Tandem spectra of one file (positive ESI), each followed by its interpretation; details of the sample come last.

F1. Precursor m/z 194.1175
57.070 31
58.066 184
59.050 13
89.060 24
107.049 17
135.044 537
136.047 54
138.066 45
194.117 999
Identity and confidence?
Tentatively (4-carboxyphenyl)methyl-trimethylazanium, C[N+](C)(C)Cc1ccc(C(=O)O)cc1 (C11H16NO2, [M]+). It comes off at 246 s.
Candidates for C11H16NO2 [M]+, with the chance of each: 56% (4-carboxyphenyl)methyl-trimethylazanium, C[N+](C)(C)Cc1ccc(C(=O)O)cc1; 6% (3-carboxyphenyl)methyl-trimethylazanium, C[N+](C)(C)Cc1cccc(C(=O)O)c1; 38% something else
Peak assignments: 194.117: precursor; 135.044: C8H7O2+ loss of C3H9N; 58.066: C3H8N+; 57.070: C4H9+

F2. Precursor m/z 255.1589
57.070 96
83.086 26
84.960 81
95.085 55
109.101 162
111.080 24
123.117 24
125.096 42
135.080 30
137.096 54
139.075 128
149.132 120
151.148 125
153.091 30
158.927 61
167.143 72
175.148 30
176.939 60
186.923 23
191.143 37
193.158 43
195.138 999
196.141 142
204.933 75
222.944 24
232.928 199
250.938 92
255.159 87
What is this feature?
Ion C14H23O4+, likely [M+H]+ of C14H22O4; structure open. It comes off at 249 s.
Peak assignments: 255.159: precursor; 195.138: C12H19O2+ loss of C2H4O2; 193.158: C13H21O+ loss of CH2O3; 167.143: C11H19O+ loss of C3H4O3; 151.148: C11H19+; 149.132: C11H17+; 139.075: C8H11O2+; 137.096: C9H13O+; 125.096: C8H13O+; 109.101: C8H13+; 95.085: C7H11+; 57.070: C4H9+

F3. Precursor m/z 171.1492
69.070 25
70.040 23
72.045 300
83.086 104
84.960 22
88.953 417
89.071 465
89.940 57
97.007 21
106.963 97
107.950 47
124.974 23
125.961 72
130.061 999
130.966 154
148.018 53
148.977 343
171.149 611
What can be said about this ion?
Composition C9H19N2O+; not identified further. A better scan would help confirm this. Some main peaks are unassigned, so the spectrum may be mixed. It comes off at 251 s.

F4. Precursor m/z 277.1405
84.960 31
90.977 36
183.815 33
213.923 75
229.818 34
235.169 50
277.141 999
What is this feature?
Composition C14H22NaO4+; not identified further. Another ion of the same compound would help confirm this. It comes off at 252 s.

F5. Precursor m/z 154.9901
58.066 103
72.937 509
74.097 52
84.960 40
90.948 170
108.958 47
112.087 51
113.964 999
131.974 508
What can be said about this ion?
Reads as inorganic or metal-containing ion. It comes off at 256 s.

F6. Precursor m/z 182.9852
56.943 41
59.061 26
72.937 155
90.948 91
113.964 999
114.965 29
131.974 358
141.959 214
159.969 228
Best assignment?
Reads as inorganic or metal-containing ion. It comes off at 259 s.

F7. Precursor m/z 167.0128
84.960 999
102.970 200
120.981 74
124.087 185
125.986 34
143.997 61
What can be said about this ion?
Reads as inorganic or metal-containing ion. It comes off at 260 s.

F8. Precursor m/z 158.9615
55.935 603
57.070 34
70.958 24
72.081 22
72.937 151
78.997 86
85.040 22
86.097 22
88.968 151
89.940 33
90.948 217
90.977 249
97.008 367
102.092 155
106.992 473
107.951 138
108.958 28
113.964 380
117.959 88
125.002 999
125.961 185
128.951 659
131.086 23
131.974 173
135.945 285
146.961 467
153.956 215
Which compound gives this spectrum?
Reads as inorganic or metal-containing ion. It comes off at 261 s.

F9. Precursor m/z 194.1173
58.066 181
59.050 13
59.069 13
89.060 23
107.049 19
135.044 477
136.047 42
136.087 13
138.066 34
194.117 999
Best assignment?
Tentatively (4-carboxyphenyl)methyl-trimethylazanium, C[N+](C)(C)Cc1ccc(C(=O)O)cc1 (C11H16NO2, [M]+). It comes off at 266 s.
Candidates for C11H16NO2 [M]+, with the chance of each: 56% (4-carboxyphenyl)methyl-trimethylazanium, C[N+](C)(C)Cc1ccc(C(=O)O)cc1; 6% (3-carboxyphenyl)methyl-trimethylazanium, C[N+](C)(C)Cc1cccc(C(=O)O)c1; 38% something else
Peak assignments: 194.117: precursor; 135.044: C8H7O2+ loss of C3H9N; 58.066: C3H8N+

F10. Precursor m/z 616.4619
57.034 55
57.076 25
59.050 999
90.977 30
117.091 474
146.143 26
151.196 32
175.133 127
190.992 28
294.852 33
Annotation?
Likely PPG (10), CC(O)COC(C)COC(C)COC(C)COC(C)COC(C)COC(C)COC(C)COC(C)COC(C)CO (C30H62O11, [M+NH4]+). Class: Organooxygen compounds. It comes off at 274 s.
Candidates for C30H62O11 [M+NH4]+, with the chance of each: 81% PPG (10), CC(O)COC(C)COC(C)COC(C)COC(C)COC(C)COC(C)COC(C)COC(C)COC(C)CO; 6% CC(O)COC(C)COC(C)COC(C)COC(C)COCC(C)OCC(C)OCC(C)OCC(C)OCC(C)O; 13% something else
Peak assignments: 175.133: C9H19O3+; 117.091: C6H13O2+; 59.050: C3H7O+; 57.034: C3H5O+

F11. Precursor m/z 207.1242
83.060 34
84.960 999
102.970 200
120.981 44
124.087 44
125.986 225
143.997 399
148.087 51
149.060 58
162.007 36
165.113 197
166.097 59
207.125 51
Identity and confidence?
Best ion formula, uncertain: C10H15N4O+. The call may need more than this one scan. Some main peaks are unassigned, so the spectrum may be mixed. It comes off at 280 s.

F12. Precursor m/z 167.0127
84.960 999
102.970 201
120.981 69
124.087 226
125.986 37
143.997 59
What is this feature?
Reads as calcium adduct ion (CaC5H7N2O2+). It comes off at 280 s.

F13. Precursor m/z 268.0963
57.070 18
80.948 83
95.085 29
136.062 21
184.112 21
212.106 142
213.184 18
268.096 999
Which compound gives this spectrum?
Best ion formula, uncertain: C16H14NO3+. It comes off at 281 s.

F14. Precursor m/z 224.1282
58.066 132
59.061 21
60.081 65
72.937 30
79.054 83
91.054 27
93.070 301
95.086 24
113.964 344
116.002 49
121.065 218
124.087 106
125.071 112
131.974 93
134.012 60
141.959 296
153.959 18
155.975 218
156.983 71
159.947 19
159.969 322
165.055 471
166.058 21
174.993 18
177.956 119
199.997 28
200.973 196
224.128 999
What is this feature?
Composition C12H18NO3+; not identified further. It comes off at 289 s.

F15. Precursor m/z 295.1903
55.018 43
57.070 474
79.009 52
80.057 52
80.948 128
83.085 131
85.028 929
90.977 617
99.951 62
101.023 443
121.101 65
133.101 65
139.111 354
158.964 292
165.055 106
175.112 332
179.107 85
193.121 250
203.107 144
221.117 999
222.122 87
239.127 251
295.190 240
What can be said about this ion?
Ion C17H27O4+, likely [M+H]+ of C17H26O4; structure open. It comes off at 289 s.
Peak assignments: 295.190: precursor; 239.127: C13H19O4+ loss of C4H8; 221.117: C13H17O3+ loss of C4H10O; 193.121: C12H17O2+; 179.107: C11H15O2+; 175.112: C12H15O+; 165.055: C9H9O3+; 139.111: C9H15O+; 133.101: C10H13+; 121.101: C9H13+; 101.023: C4H5O3+; 85.028: C4H5O2+; 83.085: C6H11+; 57.070: C4H9+; 55.018: C3H3O+

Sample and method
MS platform: Q Exactive
Study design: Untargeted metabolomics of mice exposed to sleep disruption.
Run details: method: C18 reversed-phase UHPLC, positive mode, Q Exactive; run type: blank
Title: ONR MouseStudy
Keywords: Sleep disruption
MassIVE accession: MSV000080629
